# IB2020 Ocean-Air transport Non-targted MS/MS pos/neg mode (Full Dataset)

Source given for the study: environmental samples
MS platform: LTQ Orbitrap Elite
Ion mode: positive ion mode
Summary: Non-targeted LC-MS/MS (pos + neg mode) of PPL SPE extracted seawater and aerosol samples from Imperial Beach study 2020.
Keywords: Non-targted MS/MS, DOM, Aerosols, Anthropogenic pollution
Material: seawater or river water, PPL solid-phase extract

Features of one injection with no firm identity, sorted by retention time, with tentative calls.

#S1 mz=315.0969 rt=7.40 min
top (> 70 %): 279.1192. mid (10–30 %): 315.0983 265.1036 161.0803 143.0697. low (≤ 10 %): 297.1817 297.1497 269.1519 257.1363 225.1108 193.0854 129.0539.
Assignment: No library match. No formula scored well. Neutral losses: HCl to 279.1192. Low-mass fragments fit 161.0803 C7H13O4+, 143.0697 C7H11O3+, 129.0539 C6H9O3+.

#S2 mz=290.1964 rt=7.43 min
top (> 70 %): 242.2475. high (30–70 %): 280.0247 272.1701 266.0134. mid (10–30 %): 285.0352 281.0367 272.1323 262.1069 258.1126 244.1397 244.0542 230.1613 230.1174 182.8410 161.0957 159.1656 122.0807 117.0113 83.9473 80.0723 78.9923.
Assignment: Ion formula probably C14H28NO5+. This spectrum alone may not be enough to confirm it.

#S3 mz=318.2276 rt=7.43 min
top (> 70 %): 183.1739 [C12H23O+]. mid (10–30 %): 300.1645 256.2630 226.2162 [C14H28NO+ (C2H4O4 lost)] 161.0725. low (≤ 10 %): 300.1986 280.1241 258.1565 136.1117 [C9H14N+] 91.0544 [C7H7+].
Assignment: Ion formula probably C16H32NO5+. This ion alone may not settle the call. Estimated probability 0.69.

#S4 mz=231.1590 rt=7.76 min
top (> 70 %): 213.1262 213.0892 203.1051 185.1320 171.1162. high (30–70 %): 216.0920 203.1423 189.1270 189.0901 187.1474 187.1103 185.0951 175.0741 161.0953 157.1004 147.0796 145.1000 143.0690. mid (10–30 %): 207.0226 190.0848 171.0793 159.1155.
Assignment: Ion formula C12H23O4+; adduct and structure open. This ion alone may not settle the call.

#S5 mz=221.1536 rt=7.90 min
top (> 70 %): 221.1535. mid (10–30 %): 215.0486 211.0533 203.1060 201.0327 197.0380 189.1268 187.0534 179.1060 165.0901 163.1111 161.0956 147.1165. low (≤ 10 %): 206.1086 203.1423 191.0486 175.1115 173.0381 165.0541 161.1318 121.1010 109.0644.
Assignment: Ion formula C14H21O2+; adduct and structure open.

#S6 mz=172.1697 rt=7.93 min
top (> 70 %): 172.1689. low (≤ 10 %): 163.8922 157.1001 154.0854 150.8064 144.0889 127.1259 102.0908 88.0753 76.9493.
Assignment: Ion formula C10H22NO+; adduct and structure open. A better scan would help confirm this.

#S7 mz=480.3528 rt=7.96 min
top (> 70 %): 318.2989 [C18H40NO3+]. high (30–70 %): 300.2883 [C18H38NO2+]. mid (10–30 %): 480.3484 [C24H50NO8+ (precursor)] 282.2783 [C18H36NO+]. low (≤ 10 %): 360.3088 [C20H42NO4+] 224.1113 [C8H18NO6+] 206.1006 [C8H16NO5+] 60.0441 [C2H6NO+].
Assignment: Tentatively the lipid HexSPB 18:0;O3 (C24H49NO8, [M+H]+). Estimated probability 0.57.

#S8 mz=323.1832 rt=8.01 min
top (> 70 %): 323.1815 [C16H28NaO5+ (precursor)]. low (≤ 10 %): 305.1765 295.1672 295.1318 287.9983 287.1622 281.1541 277.1570 273.1478 269.1531 263.1418 263.1058 249.1095 [C12H18NaO4+ (C4H10O lost)] 231.1379 [C15H19O2+ (CH9NaO3 lost)] 227.1042 203.1053 [C13H15O2+] 171.1166 [C13H15+] 153.0904 [C9H13O2+] 147.1163 [C11H15+] 121.1002 [C9H13+] 95.0848 [C7H11+] 93.0693 [C7H9+].
Assignment: Ion formula probably C16H28NaO5+. This ion alone may not settle the call. Estimated probability 0.90.

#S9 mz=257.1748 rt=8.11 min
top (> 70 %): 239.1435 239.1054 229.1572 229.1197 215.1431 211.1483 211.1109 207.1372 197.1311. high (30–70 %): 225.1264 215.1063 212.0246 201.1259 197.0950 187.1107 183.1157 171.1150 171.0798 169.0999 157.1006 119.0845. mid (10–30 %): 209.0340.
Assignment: Ion formula probably C14H25O4+.

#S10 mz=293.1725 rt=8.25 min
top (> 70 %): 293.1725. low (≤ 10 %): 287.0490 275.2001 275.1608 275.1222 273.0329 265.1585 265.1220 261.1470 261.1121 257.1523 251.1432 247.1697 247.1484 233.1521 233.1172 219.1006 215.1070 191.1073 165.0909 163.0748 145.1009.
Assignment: Ion formula probably C15H26NaO4+.

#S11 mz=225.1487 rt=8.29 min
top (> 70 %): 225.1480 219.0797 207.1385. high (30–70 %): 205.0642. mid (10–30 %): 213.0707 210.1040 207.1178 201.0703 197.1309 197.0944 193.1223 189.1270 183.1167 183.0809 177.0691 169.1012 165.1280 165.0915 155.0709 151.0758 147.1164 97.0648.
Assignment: Ion formula C13H21O3+; adduct and structure open. A better scan would help confirm this.

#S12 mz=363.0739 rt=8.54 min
top (> 70 %): 327.0957 [C14H21ClNaO5+ (HCl lost)]. mid (10–30 %): 363.0729 [C14H22Cl2NaO5+ (precursor)] 305.1130 [C14H22ClO5+ (ClNa lost)] 149.0171. low (≤ 10 %): 327.1552.
Assignment: Ion formula probably C14H22Cl2NaO5+. Estimated probability 0.51.

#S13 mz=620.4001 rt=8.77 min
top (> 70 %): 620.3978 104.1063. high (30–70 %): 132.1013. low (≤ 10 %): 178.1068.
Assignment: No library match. Formula candidates: C31H58NO11+ (89% of fragment height). Low-mass fragments fit 132.1013 C6H14NO2+, 104.1063 C5H14NO+. Commonly read as 104.1063 (choline), though other structures fit.

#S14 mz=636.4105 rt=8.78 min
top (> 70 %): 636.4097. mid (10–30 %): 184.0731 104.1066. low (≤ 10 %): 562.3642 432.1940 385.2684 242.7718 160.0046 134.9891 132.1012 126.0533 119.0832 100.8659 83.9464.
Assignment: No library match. No formula scored well. Low-mass fragments fit 132.1012 C6H14NO2+, 104.1066 C5H14NO+. Commonly read as 104.1066 (choline), though other structures fit.

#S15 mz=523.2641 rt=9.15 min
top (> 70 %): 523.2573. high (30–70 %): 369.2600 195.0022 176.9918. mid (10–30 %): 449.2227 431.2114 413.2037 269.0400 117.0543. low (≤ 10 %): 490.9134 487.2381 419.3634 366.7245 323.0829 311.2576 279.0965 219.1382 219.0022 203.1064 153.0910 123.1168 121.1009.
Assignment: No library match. No formula scored well. Low-mass fragments fit 121.1009 C9H13+, 117.0543 C5H9O3+.
